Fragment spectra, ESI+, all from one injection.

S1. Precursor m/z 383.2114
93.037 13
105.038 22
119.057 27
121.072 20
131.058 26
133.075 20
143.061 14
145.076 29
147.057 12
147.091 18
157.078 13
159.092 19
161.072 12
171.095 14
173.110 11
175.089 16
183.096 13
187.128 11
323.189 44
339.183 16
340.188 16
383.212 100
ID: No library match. No confident formula. Neutral losses: C2H4O2 to 323.189. Fragments with one fitting formula: 145.076 C9H9N2+, 143.061 C9H7N2+. It comes off at 4.8 min.

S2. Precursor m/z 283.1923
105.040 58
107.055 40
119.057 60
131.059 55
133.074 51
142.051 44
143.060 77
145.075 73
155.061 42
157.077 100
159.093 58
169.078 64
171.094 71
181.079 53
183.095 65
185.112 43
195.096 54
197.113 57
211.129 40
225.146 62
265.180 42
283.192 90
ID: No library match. No confident formula. Neutral losses: H2O to 265.180. Fragments with one fitting formula: 145.075 C9H9N2+, 143.060 C9H7N2+. It comes off at 4.8 min.

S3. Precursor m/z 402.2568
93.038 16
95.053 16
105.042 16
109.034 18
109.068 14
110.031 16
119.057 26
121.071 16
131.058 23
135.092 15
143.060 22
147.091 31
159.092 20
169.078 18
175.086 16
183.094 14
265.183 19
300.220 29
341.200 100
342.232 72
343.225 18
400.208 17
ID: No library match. No confident formula. Fragments with one fitting formula: 143.060 C9H7N2+, 135.092 C8H11N2+. It comes off at 4.9 min.

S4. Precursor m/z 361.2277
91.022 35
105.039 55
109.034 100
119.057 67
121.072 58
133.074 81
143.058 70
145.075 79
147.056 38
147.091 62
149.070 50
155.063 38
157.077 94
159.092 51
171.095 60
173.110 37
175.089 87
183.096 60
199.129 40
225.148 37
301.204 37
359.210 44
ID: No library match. No confident formula. Fragments with one fitting formula: 159.092 C10H11N2+. It comes off at 4.9 min.

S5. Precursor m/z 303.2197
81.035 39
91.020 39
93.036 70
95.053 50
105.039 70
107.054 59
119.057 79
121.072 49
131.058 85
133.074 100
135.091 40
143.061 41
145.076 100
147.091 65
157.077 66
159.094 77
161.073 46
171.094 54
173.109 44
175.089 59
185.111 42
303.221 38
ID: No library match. No confident formula. Fragments with one fitting formula: 157.077 C10H9N2+, 143.061 C9H7N2+. It comes off at 4.9 min.

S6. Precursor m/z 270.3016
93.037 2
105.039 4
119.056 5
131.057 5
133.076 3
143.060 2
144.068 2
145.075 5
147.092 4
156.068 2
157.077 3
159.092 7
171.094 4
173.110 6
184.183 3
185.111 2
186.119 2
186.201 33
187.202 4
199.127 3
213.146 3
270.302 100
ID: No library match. No confident formula. It comes off at 4.9 min.

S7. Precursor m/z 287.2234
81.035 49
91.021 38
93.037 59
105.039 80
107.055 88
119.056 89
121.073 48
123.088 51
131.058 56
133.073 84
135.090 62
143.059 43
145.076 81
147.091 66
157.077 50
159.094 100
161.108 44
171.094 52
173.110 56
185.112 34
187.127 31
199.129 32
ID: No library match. No confident formula. Fragments with one fitting formula: 145.076 C9H9N2+. It comes off at 5.0 min.

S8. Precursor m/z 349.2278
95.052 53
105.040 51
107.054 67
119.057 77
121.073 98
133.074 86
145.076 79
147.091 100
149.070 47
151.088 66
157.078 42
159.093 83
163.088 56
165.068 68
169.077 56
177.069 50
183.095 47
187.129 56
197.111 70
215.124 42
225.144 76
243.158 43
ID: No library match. No confident formula. Fragments with one fitting formula: 145.076 C9H9N2+. It comes off at 5.1 min.

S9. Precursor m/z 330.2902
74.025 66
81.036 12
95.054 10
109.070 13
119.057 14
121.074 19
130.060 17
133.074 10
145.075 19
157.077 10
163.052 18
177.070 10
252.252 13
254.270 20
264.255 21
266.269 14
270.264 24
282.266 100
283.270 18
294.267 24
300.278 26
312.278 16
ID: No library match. No confident formula. Neutral losses: H2O to 312.278, CH2O to 300.278. It comes off at 5.2 min.

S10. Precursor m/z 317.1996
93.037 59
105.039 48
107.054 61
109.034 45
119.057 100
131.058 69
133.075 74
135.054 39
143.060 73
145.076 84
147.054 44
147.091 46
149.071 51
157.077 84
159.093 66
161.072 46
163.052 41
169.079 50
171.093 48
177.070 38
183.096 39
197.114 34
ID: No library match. No confident formula. Fragments with one fitting formula: 145.076 C9H9N2+. It comes off at 5.2 min.

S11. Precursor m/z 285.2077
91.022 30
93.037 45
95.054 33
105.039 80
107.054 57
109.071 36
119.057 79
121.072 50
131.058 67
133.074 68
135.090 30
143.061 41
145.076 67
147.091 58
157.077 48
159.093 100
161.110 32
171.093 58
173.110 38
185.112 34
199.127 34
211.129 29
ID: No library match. No confident formula. Fragments with one fitting formula: 145.076 C9H9N2+. It comes off at 5.3 min.

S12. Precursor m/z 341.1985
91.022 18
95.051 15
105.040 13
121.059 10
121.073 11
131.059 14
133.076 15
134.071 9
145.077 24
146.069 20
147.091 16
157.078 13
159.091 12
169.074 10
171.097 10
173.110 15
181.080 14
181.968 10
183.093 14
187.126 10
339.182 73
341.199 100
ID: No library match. No confident formula. Fragments with one fitting formula: 134.071 C7H8N3+, 133.076 C8H9N2+. It comes off at 5.3 min.

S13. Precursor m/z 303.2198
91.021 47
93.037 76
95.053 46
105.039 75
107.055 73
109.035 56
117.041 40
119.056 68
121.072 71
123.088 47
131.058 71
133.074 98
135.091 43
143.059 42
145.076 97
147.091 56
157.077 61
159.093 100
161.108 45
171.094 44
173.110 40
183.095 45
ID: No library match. No confident formula. It comes off at 5.3 min.

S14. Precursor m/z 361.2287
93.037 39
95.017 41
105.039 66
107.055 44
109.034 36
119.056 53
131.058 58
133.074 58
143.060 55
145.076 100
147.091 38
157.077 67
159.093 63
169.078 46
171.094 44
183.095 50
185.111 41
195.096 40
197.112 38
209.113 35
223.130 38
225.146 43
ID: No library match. No confident formula. Fragments with one fitting formula: 145.076 C9H9N2+. It comes off at 5.3 min.

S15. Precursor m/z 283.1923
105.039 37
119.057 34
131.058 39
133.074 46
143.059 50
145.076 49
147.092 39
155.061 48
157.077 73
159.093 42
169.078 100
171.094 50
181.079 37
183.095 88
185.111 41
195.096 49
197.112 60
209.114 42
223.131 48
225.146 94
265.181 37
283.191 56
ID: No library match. No confident formula. Neutral losses: H2O to 265.181. Fragments with one fitting formula: 145.076 C9H9N2+. It comes off at 5.4 min.

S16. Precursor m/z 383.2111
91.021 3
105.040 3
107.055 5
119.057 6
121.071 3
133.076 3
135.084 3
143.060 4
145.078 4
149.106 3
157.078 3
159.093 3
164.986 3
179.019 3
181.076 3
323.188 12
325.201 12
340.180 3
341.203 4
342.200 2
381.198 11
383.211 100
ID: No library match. No confident formula. Fragments with one fitting formula: 143.060 C9H7N2+, 133.076 C8H9N2+. It comes off at 5.4 min.

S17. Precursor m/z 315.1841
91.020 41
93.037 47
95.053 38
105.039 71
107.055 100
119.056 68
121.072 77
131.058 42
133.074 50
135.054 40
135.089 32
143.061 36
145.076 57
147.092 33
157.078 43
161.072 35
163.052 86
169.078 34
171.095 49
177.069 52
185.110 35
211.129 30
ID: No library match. No confident formula. Fragments with one fitting formula: 145.076 C9H9N2+, 143.061 C9H7N2+. It comes off at 5.5 min.

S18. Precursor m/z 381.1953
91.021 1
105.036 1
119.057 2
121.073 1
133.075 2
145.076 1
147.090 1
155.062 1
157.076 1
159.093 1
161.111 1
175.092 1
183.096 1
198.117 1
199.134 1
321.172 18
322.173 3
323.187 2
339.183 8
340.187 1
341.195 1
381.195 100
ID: Tentative composition C19H22FN8+. This scan alone may not settle the call. It comes off at 5.5 min.

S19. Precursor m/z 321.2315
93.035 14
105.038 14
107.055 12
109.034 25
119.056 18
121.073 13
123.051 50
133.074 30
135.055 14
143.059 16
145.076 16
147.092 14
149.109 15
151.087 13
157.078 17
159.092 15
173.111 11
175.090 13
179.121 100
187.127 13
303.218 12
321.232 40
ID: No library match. No confident formula. Fragments with one fitting formula: 159.092 C10H11N2+, 145.076 C9H9N2+. It comes off at 5.5 min.

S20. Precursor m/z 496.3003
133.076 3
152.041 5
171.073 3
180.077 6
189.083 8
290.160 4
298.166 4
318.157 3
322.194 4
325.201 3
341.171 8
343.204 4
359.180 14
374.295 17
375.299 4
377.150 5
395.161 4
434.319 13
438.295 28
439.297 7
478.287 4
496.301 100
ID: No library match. No confident formula. Fragments with one fitting formula: 133.076 C8H9N2+. It comes off at 5.5 min.

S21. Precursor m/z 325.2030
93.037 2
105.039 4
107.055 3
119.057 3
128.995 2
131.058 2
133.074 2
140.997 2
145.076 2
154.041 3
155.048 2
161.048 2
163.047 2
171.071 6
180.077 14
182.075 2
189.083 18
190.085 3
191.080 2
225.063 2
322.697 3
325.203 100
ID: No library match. No confident formula. Fragments with one fitting formula: 145.076 C9H9N2+. It comes off at 5.6 min.

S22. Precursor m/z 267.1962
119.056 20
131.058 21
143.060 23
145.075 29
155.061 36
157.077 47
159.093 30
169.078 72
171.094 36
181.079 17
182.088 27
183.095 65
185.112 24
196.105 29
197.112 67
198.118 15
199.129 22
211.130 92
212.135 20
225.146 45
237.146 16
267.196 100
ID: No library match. No confident formula. It comes off at 5.6 min.

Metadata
Sample origin: Sarcophyton glaucum
MS platform: maXis
Sample metadata: strain: S. glaucum clade D; latitude and longitude as deposited: 7.31 N, 134.23 E; setting: Siaies Tunnel; method: C18 reverse phase, ESI positive, maXis; material: soft coral crude extract; extract: dichloromethane-methanol (1:1)
Dataset: Sarcophyton coral samples from Palau
